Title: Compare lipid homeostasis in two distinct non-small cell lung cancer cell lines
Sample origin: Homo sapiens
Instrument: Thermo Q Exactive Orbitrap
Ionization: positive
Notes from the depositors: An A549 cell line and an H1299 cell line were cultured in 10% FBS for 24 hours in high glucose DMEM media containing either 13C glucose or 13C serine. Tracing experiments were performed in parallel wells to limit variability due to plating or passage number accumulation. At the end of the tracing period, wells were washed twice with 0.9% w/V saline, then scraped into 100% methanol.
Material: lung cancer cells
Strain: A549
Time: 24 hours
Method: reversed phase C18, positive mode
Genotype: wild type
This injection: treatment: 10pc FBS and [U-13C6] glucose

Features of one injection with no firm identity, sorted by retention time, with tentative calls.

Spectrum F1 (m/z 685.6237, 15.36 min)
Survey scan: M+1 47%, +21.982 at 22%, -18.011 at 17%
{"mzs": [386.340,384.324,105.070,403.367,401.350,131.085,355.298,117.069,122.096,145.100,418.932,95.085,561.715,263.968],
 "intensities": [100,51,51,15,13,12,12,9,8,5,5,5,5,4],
 "annotation": ["C26H44NO+","C26H42NO+","C8H9+","C26H47N2O+","","C10H11+","C25H39O+","C9H9+","C8H12N+","C11H13+","","C7H11+","",""]}
Call: Best ion formula, uncertain: C44H81N2O3+.
Candidates for C44H80N2O3 [M+H]+, with the chance of each: CCCCCCCCCCCCCCCCCC(=O)NCc1cccc(CNC(=O)CCCCCCCCCCC(O)CCCCCC)c1, p=0.15; CCCCCCCCCCCCCCCCCC(=O)NCc1ccc(CNC(=O)CCCCCCCCCCC(O)CCCCCC)cc1 (in silico), p=0.04; something else, p=0.81

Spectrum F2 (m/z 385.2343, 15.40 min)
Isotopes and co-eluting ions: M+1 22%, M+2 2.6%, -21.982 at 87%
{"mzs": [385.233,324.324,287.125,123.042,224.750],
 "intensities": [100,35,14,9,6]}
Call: Best ion formula, uncertain: C22H34NaO4+.

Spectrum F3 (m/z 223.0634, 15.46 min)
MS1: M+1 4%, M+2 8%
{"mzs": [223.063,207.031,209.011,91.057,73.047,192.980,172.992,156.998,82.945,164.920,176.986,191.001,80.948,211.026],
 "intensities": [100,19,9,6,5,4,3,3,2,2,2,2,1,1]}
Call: Likely siloxane background ion.

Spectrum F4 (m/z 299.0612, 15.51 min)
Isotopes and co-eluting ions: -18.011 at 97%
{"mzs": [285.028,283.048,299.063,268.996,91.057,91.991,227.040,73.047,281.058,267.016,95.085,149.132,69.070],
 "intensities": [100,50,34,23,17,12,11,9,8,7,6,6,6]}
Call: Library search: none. Formula: undetermined. Small ions: 95.085 C7H11+, 69.070 C5H9+.

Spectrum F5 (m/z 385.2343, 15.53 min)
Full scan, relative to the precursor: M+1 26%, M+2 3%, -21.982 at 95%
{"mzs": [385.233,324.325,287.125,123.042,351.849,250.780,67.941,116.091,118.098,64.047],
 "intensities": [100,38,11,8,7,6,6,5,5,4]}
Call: Best ion formula, uncertain: C22H34NaO4+.

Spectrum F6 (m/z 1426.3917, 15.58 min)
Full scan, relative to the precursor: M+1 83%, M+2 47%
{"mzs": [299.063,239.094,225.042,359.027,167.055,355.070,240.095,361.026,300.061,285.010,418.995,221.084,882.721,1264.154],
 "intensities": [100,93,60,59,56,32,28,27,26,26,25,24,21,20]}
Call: Likely siloxane background ion.

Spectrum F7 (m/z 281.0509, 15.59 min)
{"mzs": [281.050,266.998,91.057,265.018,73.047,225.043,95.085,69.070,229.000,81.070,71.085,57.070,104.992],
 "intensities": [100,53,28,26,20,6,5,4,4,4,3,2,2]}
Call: Likely siloxane background ion.

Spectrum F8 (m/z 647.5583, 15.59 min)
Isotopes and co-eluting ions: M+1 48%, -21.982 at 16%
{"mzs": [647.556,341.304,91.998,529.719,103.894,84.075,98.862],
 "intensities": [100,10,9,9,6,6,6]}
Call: Composition C39H76NaO5+; not identified further. This ion alone may not settle the call.

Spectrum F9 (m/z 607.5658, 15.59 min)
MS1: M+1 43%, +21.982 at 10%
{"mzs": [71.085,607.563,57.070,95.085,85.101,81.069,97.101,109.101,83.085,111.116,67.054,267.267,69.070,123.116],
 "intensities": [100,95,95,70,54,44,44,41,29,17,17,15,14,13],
 "annotation": ["C5H11+","C39H75O4+ precursor","C4H9+","C7H11+","C6H13+","C6H9+","C7H13+","C8H13+","C6H11+","C8H15+","C5H7+","C18H35O+","C5H9+","C9H15+"]}
Call: C39H75O4+; most likely C39H76O5 as [M+H-H2O]+. No structure assigned.

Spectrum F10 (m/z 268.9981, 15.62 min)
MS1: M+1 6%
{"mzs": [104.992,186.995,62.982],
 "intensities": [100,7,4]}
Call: Probably not a sample metabolite as such: salt cluster ion, C6H9O6Na4+.

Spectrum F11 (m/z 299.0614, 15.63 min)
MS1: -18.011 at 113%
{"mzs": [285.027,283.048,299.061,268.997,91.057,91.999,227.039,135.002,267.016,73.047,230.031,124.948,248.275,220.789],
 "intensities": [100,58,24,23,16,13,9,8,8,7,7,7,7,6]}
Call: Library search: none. Formula: undetermined.

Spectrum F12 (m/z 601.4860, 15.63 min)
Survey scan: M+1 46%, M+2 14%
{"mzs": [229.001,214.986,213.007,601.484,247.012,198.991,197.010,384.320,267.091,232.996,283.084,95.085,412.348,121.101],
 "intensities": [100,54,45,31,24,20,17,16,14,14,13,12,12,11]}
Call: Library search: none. Formula: undetermined. Small ions: 121.101 C9H13+, 95.085 C7H11+.

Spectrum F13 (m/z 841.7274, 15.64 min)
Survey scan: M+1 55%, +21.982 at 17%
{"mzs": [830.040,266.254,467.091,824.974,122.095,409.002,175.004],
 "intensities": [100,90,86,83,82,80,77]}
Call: Composition C52H98NaO6+; not identified further. This ion alone may not settle the call. Some main peaks are unassigned, so the spectrum may be mixed.

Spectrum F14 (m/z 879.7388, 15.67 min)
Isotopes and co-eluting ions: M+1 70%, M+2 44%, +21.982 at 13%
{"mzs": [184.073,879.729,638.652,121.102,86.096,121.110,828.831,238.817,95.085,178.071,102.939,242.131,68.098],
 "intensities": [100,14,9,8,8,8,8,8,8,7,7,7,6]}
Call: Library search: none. Formula: undetermined. Small ions: 95.085 C7H11+, 86.096 C5H12N+.

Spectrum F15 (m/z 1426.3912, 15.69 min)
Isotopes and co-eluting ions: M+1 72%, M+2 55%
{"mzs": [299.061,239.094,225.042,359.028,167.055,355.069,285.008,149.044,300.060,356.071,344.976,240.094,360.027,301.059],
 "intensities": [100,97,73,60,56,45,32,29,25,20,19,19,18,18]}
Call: Likely siloxane background ion.

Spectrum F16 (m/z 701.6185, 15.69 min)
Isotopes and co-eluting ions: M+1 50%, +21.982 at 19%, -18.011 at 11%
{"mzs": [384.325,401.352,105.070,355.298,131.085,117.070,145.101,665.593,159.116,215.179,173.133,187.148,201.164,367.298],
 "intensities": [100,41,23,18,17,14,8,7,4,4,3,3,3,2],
 "annotation": ["C26H42NO+","C26H45N2O+","C8H9+","C25H39O+","C10H11+","C9H9+","C11H13+","","","","","","",""]}
Call: Best ion formula, uncertain: C44H81N2O4+. Class: Fatty Acyls.
Candidates for C44H80N2O4 [M+H]+, with the chance of each: CCCCCCC(O)CCCCCCCCCCC(=O)NCc1cccc(CNC(=O)CCCCCCCCCCC(O)CCCCCC)c1, p=0.47; something else, p=0.53

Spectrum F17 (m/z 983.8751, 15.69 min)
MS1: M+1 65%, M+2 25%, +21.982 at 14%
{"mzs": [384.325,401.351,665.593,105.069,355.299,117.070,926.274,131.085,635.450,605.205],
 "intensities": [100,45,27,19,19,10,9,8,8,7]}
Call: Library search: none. Formula: undetermined. Small ions: 131.085 C10H11+, 117.070 C9H9+, 105.069 C8H9+.

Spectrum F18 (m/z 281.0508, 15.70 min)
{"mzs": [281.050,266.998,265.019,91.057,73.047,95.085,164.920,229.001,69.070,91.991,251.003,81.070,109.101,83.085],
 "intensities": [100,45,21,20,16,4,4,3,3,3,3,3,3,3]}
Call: Likely siloxane background ion.

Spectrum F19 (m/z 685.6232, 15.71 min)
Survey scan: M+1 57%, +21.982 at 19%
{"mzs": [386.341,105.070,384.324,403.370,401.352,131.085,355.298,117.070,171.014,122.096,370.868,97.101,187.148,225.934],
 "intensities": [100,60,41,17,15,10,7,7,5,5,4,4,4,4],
 "annotation": ["C26H44NO+","C8H9+","C26H42NO+","","C26H45N2O+","C10H11+","C25H39O+","C9H9+","","C8H12N+","","C7H13+","C14H19+",""]}
Call: Best ion formula, uncertain: C44H81N2O3+.
Candidates for C44H80N2O3 [M+H]+, with the chance of each: CCCCCCCCCCCCCCCCCC(=O)NCc1cccc(CNC(=O)CCCCCCCCCCC(O)CCCCCC)c1, p=0.15; CCCCCCCCCCCCCCCCCC(=O)NCc1ccc(CNC(=O)CCCCCCCCCCC(O)CCCCCC)cc1 (in silico), p=0.04; something else, p=0.81

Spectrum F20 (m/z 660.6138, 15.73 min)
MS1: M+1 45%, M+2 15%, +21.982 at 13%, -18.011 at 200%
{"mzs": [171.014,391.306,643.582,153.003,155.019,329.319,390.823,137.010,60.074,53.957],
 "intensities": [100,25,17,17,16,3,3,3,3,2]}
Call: Best ion formula, uncertain: C39H82NO6+. This ion alone may not settle the call. Some main peaks are unassigned, so the spectrum may be mixed.

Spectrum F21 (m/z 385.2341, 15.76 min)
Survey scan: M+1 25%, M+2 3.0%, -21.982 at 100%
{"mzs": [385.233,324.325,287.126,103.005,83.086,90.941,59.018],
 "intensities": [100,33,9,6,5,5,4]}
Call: Best ion formula, uncertain: C22H34NaO4+.

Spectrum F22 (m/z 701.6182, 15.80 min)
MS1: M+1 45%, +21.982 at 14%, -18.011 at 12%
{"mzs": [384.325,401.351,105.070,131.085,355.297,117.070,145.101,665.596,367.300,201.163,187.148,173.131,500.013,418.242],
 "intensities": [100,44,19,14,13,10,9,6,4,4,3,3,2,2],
 "annotation": ["C26H42NO+","C26H45N2O+","C8H9+","C10H11+","","C9H9+","C11H13+","C44H77N2O2+","","","","","",""]}
Call: Best ion formula, uncertain: C44H81N2O4+.
Candidates for C44H80N2O4 [M+H]+, with the chance of each: CCCCCCC(O)CCCCCCCCCCC(=O)NCc1cccc(CNC(=O)CCCCCCCCCCC(O)CCCCCC)c1, p=0.47; something else, p=0.53

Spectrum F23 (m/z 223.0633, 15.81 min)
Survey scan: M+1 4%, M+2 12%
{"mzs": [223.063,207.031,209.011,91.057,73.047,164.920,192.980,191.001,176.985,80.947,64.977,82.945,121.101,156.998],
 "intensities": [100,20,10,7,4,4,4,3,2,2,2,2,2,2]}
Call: Likely siloxane background ion.

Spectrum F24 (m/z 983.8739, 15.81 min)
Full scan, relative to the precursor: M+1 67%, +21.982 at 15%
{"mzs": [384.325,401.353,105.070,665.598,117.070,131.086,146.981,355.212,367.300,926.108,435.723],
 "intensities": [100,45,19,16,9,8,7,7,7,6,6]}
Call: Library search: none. Formula: undetermined. Small ions: 131.086 C10H11+, 117.070 C9H9+, 105.070 C8H9+.

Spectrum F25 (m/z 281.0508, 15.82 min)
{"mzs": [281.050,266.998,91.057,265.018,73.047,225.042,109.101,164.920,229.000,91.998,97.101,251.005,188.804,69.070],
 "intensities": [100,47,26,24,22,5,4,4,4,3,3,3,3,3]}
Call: Likely siloxane background ion.

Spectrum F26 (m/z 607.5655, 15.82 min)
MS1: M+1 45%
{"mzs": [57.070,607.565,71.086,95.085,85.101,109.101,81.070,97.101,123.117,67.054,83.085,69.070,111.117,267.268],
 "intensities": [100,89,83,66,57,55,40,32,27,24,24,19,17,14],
 "annotation": ["C4H9+","C39H75O4+ precursor","C5H11+","C7H11+","C6H13+","C8H13+","C6H9+","C7H13+","C9H15+","C5H7+","C6H11+","C5H9+","C8H15+","C18H35O+"]}
Call: C39H75O4+; most likely C39H76O5 as [M+H-H2O]+. No structure assigned. Class: Glycerolipids.

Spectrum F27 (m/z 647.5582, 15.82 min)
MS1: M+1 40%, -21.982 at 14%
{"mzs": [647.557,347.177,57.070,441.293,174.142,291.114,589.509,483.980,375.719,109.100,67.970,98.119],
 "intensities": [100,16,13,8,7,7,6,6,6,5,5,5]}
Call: Composition C39H76NaO5+; not identified further. This ion alone may not settle the call.

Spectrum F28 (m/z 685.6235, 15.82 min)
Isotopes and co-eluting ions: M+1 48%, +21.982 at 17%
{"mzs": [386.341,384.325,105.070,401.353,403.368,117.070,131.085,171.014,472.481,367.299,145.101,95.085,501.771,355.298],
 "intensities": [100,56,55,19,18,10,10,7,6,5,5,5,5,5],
 "annotation": ["C26H44NO+","C26H42NO+","C8H9+","C26H45N2O+","C26H47N2O+","C9H9+","C10H11+","","","C26H39O+","C11H13+","C7H11+","","C25H39O+"]}
Call: Best ion formula, uncertain: C44H81N2O3+.
Candidates for C44H80N2O3 [M+H]+, with the chance of each: CCCCCCCCCCCCCCCCCC(=O)NCc1cccc(CNC(=O)CCCCCCCCCCC(O)CCCCCC)c1, p=0.15; CCCCCCCCCCCCCCCCCC(=O)NCc1ccc(CNC(=O)CCCCCCCCCCC(O)CCCCCC)cc1 (in silico), p=0.04; something else, p=0.81

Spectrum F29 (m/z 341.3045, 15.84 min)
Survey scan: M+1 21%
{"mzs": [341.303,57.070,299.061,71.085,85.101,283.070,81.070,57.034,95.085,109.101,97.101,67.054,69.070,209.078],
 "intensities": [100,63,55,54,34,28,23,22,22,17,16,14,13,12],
 "annotation": ["C21H41O3+ precursor","C4H9+","","C5H11+","C6H13+","","C6H9+","C3H5O+","C7H11+","C8H13+","C7H13+","C5H7+","C5H9+",""]}
Call: Tentatively the lipid MG 18:0 (C21H42O4, [M+H-H2O]+).
